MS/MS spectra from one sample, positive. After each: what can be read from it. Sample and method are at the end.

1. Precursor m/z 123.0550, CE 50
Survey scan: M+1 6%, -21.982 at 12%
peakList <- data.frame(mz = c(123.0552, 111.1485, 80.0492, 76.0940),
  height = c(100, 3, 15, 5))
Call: C6H7N2O+; most likely C6H6N2O as [M+H]+. No structure assigned. (p = 0.88). Observed at 1.0 min.
Chance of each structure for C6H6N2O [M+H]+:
- 0.43 Nicotinamide, NC(=O)c1cccnc1
- 0.07 Isonicotinamide, NC(=O)c1ccncc1
- 0.03 4H-pyrrolo[1,2-e][1,2,5]oxadiazine, C1=NOc2cccn2C1
- 0.47 not listed
Fragment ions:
- 80.0492: C5H6N+ (HNCO lost)
- 123.0552: precursor

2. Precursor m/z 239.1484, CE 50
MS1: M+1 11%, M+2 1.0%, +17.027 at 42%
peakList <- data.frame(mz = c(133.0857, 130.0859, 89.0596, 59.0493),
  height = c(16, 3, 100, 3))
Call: [M+H]+ of C10H22O6, probably pentaethylene glycol, OCCOCCOCCOCCOCCO. Class: Organooxygen compounds. (p = 0.89). Observed at 1.0 min.
Chance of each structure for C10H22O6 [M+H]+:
- 0.89 pentaethylene glycol, OCCOCCOCCOCCOCCO
- 0.11 not listed
Fragment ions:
- 89.0596: C4H9O2+ (piece *CCOCCO)
- 133.0857: C6H13O3+ (piece *CCOCCOCCO)

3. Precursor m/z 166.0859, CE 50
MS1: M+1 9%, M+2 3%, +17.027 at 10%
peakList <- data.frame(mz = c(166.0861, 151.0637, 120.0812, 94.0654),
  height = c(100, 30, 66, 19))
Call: C9H12NO2+; most likely C9H11NO2 as [M+H]+. No structure assigned. (p = 0.83). Observed at 1.0 min.
Chance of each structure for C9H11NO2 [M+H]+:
- 0.10 Phenylalanine, NC(Cc1ccccc1)C(=O)O
- 0.90 not listed
Fragment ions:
- 94.0654: C6H8N+ (C3H4O2 lost)
- 120.0812: C8H10N+ (CH2O2 lost)
- 166.0861: precursor

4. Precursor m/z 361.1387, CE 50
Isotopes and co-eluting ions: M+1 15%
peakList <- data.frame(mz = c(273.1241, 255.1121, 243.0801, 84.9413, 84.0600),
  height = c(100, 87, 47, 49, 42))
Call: Best ion formula, uncertain: C18H21N2O6+. This scan alone may not settle the call. (p = 0.70). Observed at 1.0 min.
Fragment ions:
- 255.1121: C15H15N2O2+ (C3H6O4 lost)
- 273.1241: C15H17N2O3+ (C3H4O3 lost)

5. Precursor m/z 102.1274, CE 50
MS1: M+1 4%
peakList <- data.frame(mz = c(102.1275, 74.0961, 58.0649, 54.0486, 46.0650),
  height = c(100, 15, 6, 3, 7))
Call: Tentatively Triethylamine, CCN(CC)CC or a related isomer (C6H15N, [M+H]+). (p = 0.51). Observed at 1.1 min.
Chance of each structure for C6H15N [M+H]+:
- 0.48 Triethylamine, CCN(CC)CC
- 0.52 not listed
Fragment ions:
- 46.0650: C2H8N+ (C4H8 lost)
- 58.0649: C3H8N+ (C3H8 lost)
- 74.0961: C4H12N+ (C2H4 lost)
- 102.1275: precursor

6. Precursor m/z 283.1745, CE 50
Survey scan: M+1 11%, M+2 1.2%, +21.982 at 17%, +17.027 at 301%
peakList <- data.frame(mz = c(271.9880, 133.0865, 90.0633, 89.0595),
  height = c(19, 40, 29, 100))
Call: Tentatively Hexaethylene glycol, OCCOCCOCCOCCOCCOCCO (C12H26O7, [M+H]+). Class: Organooxygen compounds. (p = 0.63). Observed at 1.0 min.
Chance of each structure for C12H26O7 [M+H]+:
- 0.63 Hexaethylene glycol, OCCOCCOCCOCCOCCOCCO
- 0.37 not listed
Fragment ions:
- 89.0595: C4H9O2+ (C8H18O5 lost)
- 133.0865: C6H13O3+ (C6H14O4 lost)

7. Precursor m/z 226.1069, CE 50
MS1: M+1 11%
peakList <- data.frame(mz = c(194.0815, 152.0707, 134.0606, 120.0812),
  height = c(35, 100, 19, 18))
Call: C11H16NO4+; most likely C11H15NO4 as [M+H]+. No structure assigned. (p = 0.88). Observed at 1.0 min.
Fragment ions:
- 120.0812: C8H10N+ (C3H6O4 lost)
- 134.0606: C8H8NO+ (C3H8O3 lost)
- 152.0707: C8H10NO2+ (C3H6O2 lost)
- 194.0815: C10H12NO3+ (CH4O lost)

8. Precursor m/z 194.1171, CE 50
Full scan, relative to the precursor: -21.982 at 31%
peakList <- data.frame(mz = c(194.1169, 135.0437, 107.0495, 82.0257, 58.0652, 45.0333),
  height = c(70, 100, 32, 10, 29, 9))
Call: Neutral losses: C3H9N to 135.0437. By mass alone: 107.0495 C7H7O+, 58.0652 C3H8N+, 45.0333 C2H5O+. No formula scored well. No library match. Observed at 1.1 min.

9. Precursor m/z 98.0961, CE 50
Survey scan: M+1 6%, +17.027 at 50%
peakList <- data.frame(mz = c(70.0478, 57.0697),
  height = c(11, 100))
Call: The ion is C6H12N+. This scan alone may not settle the call. (p = 0.97). Observed at 1.1 min.
Fragment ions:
- 57.0697: C4H9+ (C2H3N lost)

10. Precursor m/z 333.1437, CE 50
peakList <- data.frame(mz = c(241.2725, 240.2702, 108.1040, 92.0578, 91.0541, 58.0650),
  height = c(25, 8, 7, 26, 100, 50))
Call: Best ion formula, uncertain: C17H21N2O5+. This ion alone may not settle the call. (p = 0.77) The spectrum may be mixed. Observed at 1.0 min.
Fragment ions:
- 58.0650: C3H8N+
- 91.0541: C7H7+

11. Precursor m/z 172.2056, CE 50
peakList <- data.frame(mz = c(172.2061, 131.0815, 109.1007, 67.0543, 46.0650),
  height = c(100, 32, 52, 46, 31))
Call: C11H26N+; most likely C11H25N as [M+H]+. No structure assigned. The spectrum may be mixed. Observed at 1.0 min.

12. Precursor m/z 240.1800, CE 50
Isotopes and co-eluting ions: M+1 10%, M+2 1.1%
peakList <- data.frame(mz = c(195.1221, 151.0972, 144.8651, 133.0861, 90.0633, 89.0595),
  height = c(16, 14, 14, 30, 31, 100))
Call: Best ion formula, uncertain: C10H26NO5+. This scan alone may not settle the call. (p = 0.81). Observed at 1.0 min.
Fragment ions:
- 89.0595: C4H9O2+ (C6H17NO3 lost)
- 151.0972: C6H15O4+ (C4H11NO lost)
- 195.1221: C8H19O5+ (C2H7N lost)

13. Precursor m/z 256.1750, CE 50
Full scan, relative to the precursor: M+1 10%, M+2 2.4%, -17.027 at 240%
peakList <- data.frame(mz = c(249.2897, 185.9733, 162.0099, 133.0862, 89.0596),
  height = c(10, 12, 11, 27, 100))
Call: Tentatively pentaethylene glycol, OCCOCCOCCOCCOCCO (C10H22O6, [M+NH4]+). (p = 0.52). Observed at 1.0 min.
Chance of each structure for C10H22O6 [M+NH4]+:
- 0.52 pentaethylene glycol, OCCOCCOCCOCCOCCO
- 0.48 not listed
Fragment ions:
- 89.0596: C4H9O2+ (C6H17NO4 lost)
- 133.0862: C6H13O3+ (C4H13NO3 lost)

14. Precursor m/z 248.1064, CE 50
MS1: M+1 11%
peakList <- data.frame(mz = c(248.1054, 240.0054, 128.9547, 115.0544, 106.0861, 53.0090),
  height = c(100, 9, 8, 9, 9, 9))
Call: The ion is C17H14NO+. This scan alone may not settle the call. Observed at 1.0 min.

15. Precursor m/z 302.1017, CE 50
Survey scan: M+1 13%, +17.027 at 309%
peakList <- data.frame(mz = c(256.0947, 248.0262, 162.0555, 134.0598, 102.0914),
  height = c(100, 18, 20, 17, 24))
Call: The ion is C16H16NO5+. This ion alone may not settle the call. Observed at 1.0 min.

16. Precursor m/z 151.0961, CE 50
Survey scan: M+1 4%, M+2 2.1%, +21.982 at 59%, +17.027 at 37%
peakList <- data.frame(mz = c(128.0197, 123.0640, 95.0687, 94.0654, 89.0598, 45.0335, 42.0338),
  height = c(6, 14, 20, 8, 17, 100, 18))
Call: [M+H]+ of C6H14O4, probably Triethylene glycol, OCCOCCOCCO. This scan alone may not settle the call. (p = 0.72). Observed at 1.1 min.
Chance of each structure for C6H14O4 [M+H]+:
- 0.72 Triethylene glycol, OCCOCCOCCO
- 0.28 not listed
Fragment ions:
- 45.0335: C2H5O+ (C4H10O3 lost)
- 89.0598: C4H9O2+ (piece *CCOCCO)

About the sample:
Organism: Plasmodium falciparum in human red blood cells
Acquired on: Thermo Orbitrap Exploris 240
This injection: time: 12 h; dose: 41 µM; health: infected; strain: PfD7-GFP; material: red blood cells; chromatography: HILIC; Atlantis Premier BEH Z-HILIC (100 x 2.1mm, 1.7um)
Dataset: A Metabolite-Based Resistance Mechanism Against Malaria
